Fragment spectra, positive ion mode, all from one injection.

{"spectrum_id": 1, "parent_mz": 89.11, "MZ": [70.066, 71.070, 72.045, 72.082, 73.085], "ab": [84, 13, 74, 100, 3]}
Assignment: Low-mass fragments fit 72.082 C4H10N+. RT 35.6 min.

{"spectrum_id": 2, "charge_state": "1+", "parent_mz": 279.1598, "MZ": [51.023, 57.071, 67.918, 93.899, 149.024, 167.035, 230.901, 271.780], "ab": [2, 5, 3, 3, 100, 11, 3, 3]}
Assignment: Not annotated. RT 35.7 min.

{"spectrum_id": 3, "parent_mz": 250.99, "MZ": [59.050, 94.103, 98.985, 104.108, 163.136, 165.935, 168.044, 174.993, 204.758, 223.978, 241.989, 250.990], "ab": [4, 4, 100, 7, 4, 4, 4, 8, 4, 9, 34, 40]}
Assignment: Likely inorganic or metal-containing ion. Estimated probability 0.80. RT 35.8 min.

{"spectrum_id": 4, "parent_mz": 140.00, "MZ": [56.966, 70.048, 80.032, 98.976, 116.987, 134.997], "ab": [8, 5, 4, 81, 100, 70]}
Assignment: Likely inorganic or metal-containing ion. Estimated probability 0.80. RT 35.9 min.

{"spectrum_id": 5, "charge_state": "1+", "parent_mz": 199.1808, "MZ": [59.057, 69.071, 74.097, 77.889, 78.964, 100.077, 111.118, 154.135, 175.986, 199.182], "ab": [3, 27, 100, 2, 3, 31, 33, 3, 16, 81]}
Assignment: Low-mass fragments fit 111.118 C8H15+, 100.077 C5H10NO+, 74.097 C4H12N+. RT 35.9 min.

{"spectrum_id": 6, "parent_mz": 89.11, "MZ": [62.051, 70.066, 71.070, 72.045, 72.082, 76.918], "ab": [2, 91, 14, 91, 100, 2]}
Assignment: Low-mass fragments fit 72.082 C4H10N+. RT 36.0 min.

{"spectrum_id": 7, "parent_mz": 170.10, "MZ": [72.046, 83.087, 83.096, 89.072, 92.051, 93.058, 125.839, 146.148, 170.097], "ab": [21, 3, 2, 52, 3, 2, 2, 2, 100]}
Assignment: Low-mass fragments fit 83.087 C6H11+. RT 36.0 min.

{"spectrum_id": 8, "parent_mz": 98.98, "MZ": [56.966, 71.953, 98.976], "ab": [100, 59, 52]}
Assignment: Likely inorganic or metal-containing ion. Estimated probability 0.80. RT 36.0 min.

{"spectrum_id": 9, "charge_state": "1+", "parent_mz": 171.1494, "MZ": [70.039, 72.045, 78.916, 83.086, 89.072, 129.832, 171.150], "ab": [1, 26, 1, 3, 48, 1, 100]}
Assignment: Low-mass fragments fit 89.072 C3H9N2O+, 83.086 C6H11+, 72.045 C3H6NO+. RT 36.1 min.

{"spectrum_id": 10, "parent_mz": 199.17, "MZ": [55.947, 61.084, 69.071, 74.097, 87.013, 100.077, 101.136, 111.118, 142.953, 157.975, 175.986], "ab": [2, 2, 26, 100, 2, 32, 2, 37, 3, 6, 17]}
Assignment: Low-mass fragments fit 111.118 C8H15+. RT 36.1 min.

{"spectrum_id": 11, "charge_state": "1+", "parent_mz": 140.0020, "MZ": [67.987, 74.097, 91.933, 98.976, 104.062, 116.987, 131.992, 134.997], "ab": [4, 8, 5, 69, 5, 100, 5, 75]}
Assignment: Likely inorganic or metal-containing ion. Estimated probability 0.80. RT 36.1 min.

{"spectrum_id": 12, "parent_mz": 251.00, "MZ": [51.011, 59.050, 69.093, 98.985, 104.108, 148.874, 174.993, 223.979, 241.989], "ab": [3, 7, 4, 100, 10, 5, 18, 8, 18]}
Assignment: Likely inorganic or metal-containing ion. Estimated probability 0.80. RT 36.1 min.

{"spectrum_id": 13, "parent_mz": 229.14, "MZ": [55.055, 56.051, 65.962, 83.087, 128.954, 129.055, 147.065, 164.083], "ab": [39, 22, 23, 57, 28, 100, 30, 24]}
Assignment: No confident match or formula. RT 36.2 min.

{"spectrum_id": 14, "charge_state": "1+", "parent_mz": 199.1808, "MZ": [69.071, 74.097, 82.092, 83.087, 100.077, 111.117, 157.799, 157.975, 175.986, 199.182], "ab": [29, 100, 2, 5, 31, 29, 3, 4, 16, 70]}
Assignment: Low-mass fragments fit 111.117 C8H15+, 100.077 C5H10NO+, 74.097 C4H12N+, 69.071 C5H9+. RT 36.3 min.

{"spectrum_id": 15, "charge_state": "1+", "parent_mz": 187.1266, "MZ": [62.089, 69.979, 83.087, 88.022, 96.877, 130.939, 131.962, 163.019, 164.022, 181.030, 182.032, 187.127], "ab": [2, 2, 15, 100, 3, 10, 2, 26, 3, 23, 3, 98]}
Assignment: Low-mass fragments fit 83.087 C6H11+. RT 36.3 min.

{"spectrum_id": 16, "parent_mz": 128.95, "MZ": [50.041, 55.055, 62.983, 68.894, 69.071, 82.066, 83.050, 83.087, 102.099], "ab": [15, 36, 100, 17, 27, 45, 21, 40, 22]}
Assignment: Not annotated. RT 36.3 min.

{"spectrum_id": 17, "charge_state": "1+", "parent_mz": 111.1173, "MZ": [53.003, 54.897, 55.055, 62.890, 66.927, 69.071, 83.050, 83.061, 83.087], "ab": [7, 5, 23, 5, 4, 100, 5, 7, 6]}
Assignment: Low-mass fragments fit 69.071 C5H9+. RT 36.4 min.

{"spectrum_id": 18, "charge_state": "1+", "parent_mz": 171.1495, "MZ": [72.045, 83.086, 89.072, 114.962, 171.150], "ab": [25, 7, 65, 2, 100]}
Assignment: Low-mass fragments fit 89.072 C3H9N2O+, 83.086 C6H11+, 72.045 C3H6NO+. RT 36.4 min.

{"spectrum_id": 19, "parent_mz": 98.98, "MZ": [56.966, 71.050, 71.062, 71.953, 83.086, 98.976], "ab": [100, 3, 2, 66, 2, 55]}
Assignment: Likely inorganic or metal-containing ion. Estimated probability 0.80. RT 36.4 min.

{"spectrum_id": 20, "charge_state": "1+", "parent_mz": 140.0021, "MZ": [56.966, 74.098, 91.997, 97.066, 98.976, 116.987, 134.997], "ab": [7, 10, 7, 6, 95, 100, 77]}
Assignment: Likely inorganic or metal-containing ion. Estimated probability 0.80. RT 36.5 min.

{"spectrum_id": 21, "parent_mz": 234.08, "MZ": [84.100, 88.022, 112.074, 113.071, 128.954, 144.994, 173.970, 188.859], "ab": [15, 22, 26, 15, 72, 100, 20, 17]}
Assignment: Not annotated. RT 36.5 min.

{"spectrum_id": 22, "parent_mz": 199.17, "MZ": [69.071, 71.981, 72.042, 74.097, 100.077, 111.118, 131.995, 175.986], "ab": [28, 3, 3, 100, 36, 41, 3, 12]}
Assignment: Low-mass fragments fit 111.118 C8H15+. RT 36.6 min.

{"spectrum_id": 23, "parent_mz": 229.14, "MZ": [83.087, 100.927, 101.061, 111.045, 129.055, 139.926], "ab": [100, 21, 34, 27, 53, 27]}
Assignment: Not annotated. RT 36.7 min.

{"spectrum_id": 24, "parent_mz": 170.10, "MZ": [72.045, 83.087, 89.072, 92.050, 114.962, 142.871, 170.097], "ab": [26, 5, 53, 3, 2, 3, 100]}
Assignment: Low-mass fragments fit 83.087 C6H11+. RT 36.8 min.

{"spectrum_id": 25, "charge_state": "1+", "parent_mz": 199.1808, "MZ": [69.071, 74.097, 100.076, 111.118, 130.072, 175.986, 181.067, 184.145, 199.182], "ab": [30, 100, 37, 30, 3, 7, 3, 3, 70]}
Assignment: Low-mass fragments fit 111.118 C8H15+, 100.076 C5H10NO+, 74.097 C4H12N+, 69.071 C5H9+. RT 36.8 min.

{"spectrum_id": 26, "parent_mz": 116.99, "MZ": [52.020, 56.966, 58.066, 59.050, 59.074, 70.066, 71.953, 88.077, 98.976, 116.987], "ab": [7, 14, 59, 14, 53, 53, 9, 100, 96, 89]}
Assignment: No confident match or formula. RT 36.9 min.

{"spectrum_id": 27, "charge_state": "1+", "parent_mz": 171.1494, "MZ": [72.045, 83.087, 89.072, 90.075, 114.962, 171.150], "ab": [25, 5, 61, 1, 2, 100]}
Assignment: Low-mass fragments fit 89.072 C3H9N2O+, 83.087 C6H11+, 72.045 C3H6NO+. RT 36.9 min.

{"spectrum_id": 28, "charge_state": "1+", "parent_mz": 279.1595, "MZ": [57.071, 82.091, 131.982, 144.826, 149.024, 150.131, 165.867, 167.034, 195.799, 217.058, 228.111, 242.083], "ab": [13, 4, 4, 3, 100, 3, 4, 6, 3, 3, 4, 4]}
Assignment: Low-mass fragments fit 57.071 C4H9+. RT 37.0 min.

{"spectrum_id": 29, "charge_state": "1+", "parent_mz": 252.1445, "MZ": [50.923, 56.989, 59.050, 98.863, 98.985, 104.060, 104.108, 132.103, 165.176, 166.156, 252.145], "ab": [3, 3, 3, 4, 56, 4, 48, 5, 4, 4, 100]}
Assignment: Low-mass fragments fit 132.103 C6H14NO2+, 104.108 C5H14NO+, 59.050 C3H7O+. Possible markers: 104.108 (choline). RT 37.1 min.

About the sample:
Species: Mesorhizobium_sp
MS platform: Q Exactive
Preparation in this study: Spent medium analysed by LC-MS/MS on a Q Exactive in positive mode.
This injection: treatment: bacterial isolate incubation in plant exudates; material: spent medium; method: Q Exactive, positive mode, LC-MS/MS; strain: URHA0056
Project: Avena isolates exudates uptake
Repository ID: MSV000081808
